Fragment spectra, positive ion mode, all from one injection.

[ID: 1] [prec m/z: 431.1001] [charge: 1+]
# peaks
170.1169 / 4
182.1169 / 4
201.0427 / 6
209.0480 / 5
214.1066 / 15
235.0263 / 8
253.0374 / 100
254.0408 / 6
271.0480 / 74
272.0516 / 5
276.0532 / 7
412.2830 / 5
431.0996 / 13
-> Tentative formulas, best first: C19H19N4O6S+, score 0.09. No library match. RT 159 s.

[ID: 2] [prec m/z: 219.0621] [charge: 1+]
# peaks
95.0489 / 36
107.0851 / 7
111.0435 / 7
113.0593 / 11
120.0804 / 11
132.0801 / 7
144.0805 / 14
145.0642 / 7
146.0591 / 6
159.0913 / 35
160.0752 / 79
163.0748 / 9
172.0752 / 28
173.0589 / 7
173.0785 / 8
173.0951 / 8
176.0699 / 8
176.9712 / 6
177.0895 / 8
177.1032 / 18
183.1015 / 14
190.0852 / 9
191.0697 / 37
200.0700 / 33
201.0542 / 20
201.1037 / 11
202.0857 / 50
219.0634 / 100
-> Fragments with one fitting formula: 113.0593 C6H9O2+, 111.0435 C6H7O2+, 107.0851 C8H11+, 95.0489 C6H7O+. Formula: undetermined. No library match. RT 160 s.

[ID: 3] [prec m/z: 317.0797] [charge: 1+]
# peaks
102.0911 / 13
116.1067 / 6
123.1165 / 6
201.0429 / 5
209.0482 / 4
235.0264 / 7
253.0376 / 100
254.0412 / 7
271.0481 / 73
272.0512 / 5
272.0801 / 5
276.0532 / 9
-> Fragments with one fitting formula: 123.1165 C9H15+, 116.1067 C6H14NO+, 102.0911 C5H12NO+. Formula: undetermined. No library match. RT 160 s.

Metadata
Instrument: Q Exactive
Run type: medium control
Material: fungal culture extract
Method: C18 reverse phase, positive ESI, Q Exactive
Extract: ethyl acetate
Time: 3 weeks
Title: Chemical and Genetic Fungal Diversity
